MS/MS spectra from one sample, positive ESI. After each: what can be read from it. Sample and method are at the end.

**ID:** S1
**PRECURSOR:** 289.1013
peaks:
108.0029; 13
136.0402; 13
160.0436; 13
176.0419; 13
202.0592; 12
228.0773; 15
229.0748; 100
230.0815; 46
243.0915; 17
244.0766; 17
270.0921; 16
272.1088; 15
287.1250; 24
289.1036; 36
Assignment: Candidate ion formulas, none certain: C15H14FN2O3+ 0.48. RT = 172 s

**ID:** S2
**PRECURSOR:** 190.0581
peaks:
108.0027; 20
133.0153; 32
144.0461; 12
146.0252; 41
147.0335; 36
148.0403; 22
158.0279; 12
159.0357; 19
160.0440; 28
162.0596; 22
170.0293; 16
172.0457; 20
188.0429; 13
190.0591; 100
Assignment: Losses from the precursor: H2O to 172.0457. RT = 175 s

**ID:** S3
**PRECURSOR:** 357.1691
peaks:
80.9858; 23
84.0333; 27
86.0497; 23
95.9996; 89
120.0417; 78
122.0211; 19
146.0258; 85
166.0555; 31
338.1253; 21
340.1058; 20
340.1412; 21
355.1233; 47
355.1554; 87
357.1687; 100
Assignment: Losses from the precursor: NH3 to 340.1412. RT = 176 s

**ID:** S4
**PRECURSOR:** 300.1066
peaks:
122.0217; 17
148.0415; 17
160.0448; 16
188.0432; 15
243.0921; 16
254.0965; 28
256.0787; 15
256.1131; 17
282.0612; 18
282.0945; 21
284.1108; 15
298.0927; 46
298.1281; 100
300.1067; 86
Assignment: Losses from the precursor: H2O to 282.0945. RT = 178 s

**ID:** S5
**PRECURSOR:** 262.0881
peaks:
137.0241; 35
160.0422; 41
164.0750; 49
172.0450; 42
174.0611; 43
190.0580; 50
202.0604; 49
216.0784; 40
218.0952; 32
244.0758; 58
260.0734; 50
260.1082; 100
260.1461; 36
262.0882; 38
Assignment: Losses from the precursor: H2O to 244.0758. RT = 181 s

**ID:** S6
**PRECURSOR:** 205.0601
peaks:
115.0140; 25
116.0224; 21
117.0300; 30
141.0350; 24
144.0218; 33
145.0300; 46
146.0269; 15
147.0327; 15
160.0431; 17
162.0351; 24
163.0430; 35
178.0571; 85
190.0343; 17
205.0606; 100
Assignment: Tentative composition C10H9N2O3+. The call may need more than this one scan. Much of the strong signal is not assigned to this ion. RT = 183 s

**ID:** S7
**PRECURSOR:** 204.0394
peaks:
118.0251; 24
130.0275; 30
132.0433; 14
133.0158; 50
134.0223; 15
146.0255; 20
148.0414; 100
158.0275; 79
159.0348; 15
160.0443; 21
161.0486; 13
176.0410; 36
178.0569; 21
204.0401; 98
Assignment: No confident match or formula. RT = 187 s

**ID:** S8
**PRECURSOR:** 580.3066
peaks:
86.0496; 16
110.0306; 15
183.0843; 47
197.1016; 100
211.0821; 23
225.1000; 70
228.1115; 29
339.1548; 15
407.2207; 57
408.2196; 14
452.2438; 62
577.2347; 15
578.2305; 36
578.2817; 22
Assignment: Candidate ion formulas, none certain: C29H46N3O7S+ 0.14. RT = 187 s

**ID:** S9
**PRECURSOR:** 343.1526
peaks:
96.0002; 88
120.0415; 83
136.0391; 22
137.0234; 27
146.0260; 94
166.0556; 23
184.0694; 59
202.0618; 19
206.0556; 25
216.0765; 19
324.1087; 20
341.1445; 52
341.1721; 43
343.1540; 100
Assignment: Not annotated. RT = 189 s

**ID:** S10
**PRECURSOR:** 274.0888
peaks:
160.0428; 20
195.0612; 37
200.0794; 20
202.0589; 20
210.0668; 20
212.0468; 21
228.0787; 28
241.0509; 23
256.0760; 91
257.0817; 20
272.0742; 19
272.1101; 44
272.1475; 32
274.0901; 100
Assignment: Losses from the precursor: H2O to 256.0760. RT = 193 s

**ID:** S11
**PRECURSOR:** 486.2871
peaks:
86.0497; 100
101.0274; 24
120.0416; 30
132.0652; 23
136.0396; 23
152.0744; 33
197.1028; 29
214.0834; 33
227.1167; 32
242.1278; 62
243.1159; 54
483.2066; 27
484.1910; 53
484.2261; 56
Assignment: Small ions: 132.0652 C5H10NO3+. RT = 195 s

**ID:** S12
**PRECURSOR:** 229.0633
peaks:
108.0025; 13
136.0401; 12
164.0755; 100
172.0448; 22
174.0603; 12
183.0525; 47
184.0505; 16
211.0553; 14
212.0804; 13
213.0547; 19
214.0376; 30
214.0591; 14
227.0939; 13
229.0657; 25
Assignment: Tentative composition C12H9N2O3+. A better scan would help confirm this. Much of the strong signal is not assigned to this ion. RT = 202 s

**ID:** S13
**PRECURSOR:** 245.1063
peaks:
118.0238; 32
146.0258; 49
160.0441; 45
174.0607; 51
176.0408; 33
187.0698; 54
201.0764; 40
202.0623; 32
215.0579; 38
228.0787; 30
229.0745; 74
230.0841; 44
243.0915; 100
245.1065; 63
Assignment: Losses from the precursor: NH3 to 228.0787. RT = 212 s

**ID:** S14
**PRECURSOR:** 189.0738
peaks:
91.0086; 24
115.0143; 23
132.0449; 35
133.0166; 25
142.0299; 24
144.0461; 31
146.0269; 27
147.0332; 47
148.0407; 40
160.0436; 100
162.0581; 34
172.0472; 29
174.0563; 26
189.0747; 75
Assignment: Losses from the precursor: NH3 to 172.0472. RT = 212 s

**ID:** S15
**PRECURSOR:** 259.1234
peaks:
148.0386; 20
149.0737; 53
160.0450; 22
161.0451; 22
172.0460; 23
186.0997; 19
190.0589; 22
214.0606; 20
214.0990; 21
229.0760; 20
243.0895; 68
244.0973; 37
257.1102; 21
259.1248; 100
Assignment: Tentative composition C18H15N2+. Much of the strong signal is not assigned to this ion. RT = 213 s

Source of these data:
Listed for the study as a whole: Paenibacillus peoriae KCTC 3763, Pseudomonas fluorescens
Acquired on: impact HD
Study design: Bacterial strains (Paenibacillus peoriae, Pseudomonas fluorescens and an unknown Paenibacillus) were grown on ground coffee and sampled over a time course of 0 to 7 days. Coffee without inoculum serves as a matrix control.
Run details: material: ground coffee culture extract; extract: 50% methanol in water; time: day 1
Project: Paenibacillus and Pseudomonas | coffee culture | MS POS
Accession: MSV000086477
